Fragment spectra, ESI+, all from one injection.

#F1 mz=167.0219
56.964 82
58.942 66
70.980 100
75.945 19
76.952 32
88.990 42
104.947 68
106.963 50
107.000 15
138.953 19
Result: Likely inorganic or metal-containing ion. Eluted at 13.4 min.

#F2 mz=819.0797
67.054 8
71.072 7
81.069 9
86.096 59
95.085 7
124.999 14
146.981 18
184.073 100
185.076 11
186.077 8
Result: Fragments with one fitting formula: 95.085 C7H11+, 86.096 C5H12N+, 81.069 C6H9+, 67.054 C5H7+. No formula scored well. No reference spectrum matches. Eluted at 13.5 min.

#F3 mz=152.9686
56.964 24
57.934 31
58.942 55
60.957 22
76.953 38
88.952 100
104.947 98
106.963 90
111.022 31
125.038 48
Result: Neutral losses: CH2O2 to 106.963, CH2O2 + H2O to 88.952. No formula scored well. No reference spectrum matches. Eluted at 13.3 min.

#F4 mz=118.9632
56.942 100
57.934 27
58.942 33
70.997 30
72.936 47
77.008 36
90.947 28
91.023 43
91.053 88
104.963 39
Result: Likely inorganic or metal-containing ion. Eluted at 13.4 min.

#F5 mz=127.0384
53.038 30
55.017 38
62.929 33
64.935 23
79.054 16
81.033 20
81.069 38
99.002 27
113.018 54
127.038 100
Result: Composition C6H7O3+; not identified further. Eluted at 13.4 min.

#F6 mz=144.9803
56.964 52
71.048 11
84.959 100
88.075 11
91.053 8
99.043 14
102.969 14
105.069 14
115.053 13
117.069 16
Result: Neutral losses: C2H2O to 102.969, C2H4O2 to 84.959. No formula scored well. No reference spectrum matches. Eluted at 13.4 min.

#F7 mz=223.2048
55.054 39 [C4H7+]
67.054 40 [C5H7+]
81.069 48 [C6H9+]
93.069 59 [C7H9+]
95.085 58 [C7H11+]
107.085 41 [C8H11+]
111.080 69 [C7H11O+]
209.011 81
211.026 54
223.205 100 [C15H27O+ precursor]
Result: Ion C15H27O+, likely [M+H]+ of C15H26O; structure open. Eluted at 13.3 min.

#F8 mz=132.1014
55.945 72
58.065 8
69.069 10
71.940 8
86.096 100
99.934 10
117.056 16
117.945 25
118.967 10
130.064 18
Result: Ion C6H14NO2+, likely [M+H]+ of C6H13NO2; structure open. Much of the strong signal is not assigned to this ion. Eluted at 13.5 min.

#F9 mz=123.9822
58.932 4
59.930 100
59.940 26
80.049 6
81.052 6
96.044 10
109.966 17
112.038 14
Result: No formula scored well. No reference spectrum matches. Eluted at 13.3 min.

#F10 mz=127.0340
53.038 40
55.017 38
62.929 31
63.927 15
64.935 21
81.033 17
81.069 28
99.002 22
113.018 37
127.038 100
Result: Neutral losses: C2H4 to 99.002. Fragments with one fitting formula: 53.038 C4H5+. No formula scored well. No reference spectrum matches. Eluted at 13.3 min.

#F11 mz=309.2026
55.054 8 [C4H7+]
59.049 20 [C3H7O+]
69.069 14 [C5H9+]
85.090 6
95.085 10 [C7H11+]
111.041 7 [C4H8NaO2+]
111.116 8 [C8H15+]
187.004 6
218.939 7
309.202 100 [C16H30NaO4+ precursor]
Result: [M+Na]+ of C16H30O4; best candidate, uncertain: 2,2,4-Trimethyl-1,3-pentadienol diisobutyrate, CC(C)C(=O)OCC(C)(C)C(OC(=O)C(C)C)C(C)C. Eluted at 13.3 min.
Ranked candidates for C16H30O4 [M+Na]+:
- 2,2,4-Trimethyl-1,3-pentadienol diisobutyrate, CC(C)C(=O)OCC(C)(C)C(OC(=O)C(C)C)C(C)C: 0.61
- [2,2,4-trimethyl-3-(2-methylpropanoyloxy)pentyl] butanoate, CCCC(=O)OCC(C)(C)C(OC(=O)C(C)C)C(C)C: 0.03
- not listed: 0.36

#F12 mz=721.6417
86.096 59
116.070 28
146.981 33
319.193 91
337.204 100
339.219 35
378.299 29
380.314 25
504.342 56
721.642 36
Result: Fragments with one fitting formula: 116.070 C5H10NO2+, 86.096 C5H12N+. No formula scored well. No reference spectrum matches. Eluted at 13.4 min.

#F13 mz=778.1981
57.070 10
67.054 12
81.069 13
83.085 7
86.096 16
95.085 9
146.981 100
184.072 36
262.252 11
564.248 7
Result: Fragments with one fitting formula: 95.085 C7H11+, 86.096 C5H12N+, 83.085 C6H11+, 81.069 C6H9+, 67.054 C5H7+, 57.070 C4H9+. No formula scored well. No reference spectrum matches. Eluted at 13.4 min.

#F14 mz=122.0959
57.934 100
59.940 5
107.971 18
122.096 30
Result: Tentative composition C8H12N+. Much of the strong signal is not assigned to this ion. Eluted at 13.4 min.

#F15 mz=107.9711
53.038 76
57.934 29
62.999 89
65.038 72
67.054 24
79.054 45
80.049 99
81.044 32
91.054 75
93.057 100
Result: No formula scored well. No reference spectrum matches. Eluted at 13.4 min.

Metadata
Acquired on: Orbitrap Fusion Lumos
Run type: blank
Method: C18 HSS T3, positive mode
Project: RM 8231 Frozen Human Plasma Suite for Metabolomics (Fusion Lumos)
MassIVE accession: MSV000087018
